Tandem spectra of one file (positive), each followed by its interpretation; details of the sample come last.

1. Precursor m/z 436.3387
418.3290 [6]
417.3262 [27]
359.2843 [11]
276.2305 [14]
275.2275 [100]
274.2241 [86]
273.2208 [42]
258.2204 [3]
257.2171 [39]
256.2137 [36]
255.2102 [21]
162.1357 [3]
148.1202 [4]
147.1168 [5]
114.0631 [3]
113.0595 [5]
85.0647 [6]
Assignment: Small ions: 113.0595 C6H9O2+, 85.0647 C5H9O+. Elutes at 479 s.

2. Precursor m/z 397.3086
397.3144 [25] "C27H41O2+ (precursor)"
379.2989 [12] "C27H39O+ (H2O lost)"
357.1470 [40]
356.1566 [9]
355.1529 [18]
283.2413 [8] "C21H31+ (C6H10O2 lost)"
273.2214 [7] "C19H29O+ (C8H12O lost)"
255.2103 [100] "C19H27+ (C8H14O2 lost)"
253.1956 [12] "C19H25+ (C8H16O2 lost)"
215.1785 [5] "C16H23+ (C11H18O2 lost)"
173.1323 [8] "C13H17+"
161.1322 [10] "C12H17+"
159.1164 [12] "C12H15+"
149.1325 [7] "C11H17+"
147.1165 [11] "C11H15+"
145.1012 [11] "C11H13+"
142.9386 [6]
135.1168 [7] "C10H15+"
133.1012 [3]
121.1013 [7] "C9H13+"
119.0855 [5] "C9H11+"
115.0752 [6] "C6H11O2+"
113.0597 [18] "C6H9O2+"
109.1010 [6] "C8H13+"
95.0856 [8] "C7H11+"
85.0649 [24] "C5H9O+"
81.0699 [7] "C6H9+"
69.0700 [6] "C5H9+"
Assignment: Composition C27H41O2+; not identified further. This scan alone may not settle the call. Elutes at 478 s.
Structure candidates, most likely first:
0.21 diosgenin, CC1CCC2(OC1)OC1CC3C4CC=C5CC(O)CCC5(C)C4CCC3(C)C1C2C as [M+H-H2O]+
0.04 CC1CCC2(OC1)OC1CC3C4CC(O)C5CC=CCC5(C)C4CCC3(C)C1C2C as [M+H-H2O]+
0.03 Rockogenin, CC1CCC2(OC1)OC1CC3C4CCC5CC(O)CCC5(C)C4CC(O)C3(C)C1C2C as [M+H-2H2O]+
0.72 something else

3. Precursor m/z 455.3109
455.3156 [100] "C27H44NaO4+ (precursor)"
433.8847 [2]
399.0792 [2]
364.0217 [1]
363.2860 [2] "C21H40NaO3+ (C6H4O lost)"
357.1445 [5]
356.1505 [1]
317.7358 [1]
218.8676 [1]
182.8694 [1]
173.0199 [3] "C8H6NaO3+"
155.0103 [30]
125.8405 [1]
115.0365 [33] "C3H8NaO3+"
98.9839 [8]
97.1008 [1] "C7H13+"
95.0852 [2] "C7H11+"
80.9478 [1]
71.0852 [2] "C5H11+"
69.0696 [1]
59.0493 [2] "C3H7O+"
57.0340 [1] "C3H5O+"
Assignment: Likely formula C27H44O4 ([M+Na]+, ion C27H44NaO4+). Another ion of the same compound would help confirm this. Elutes at 478 s.

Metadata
Source: Ovis aries
MS platform: Q Exactive
Method: LC-MS/MS, Q Exactive, DDA
Material: feces
Extract: 50% methanol
Data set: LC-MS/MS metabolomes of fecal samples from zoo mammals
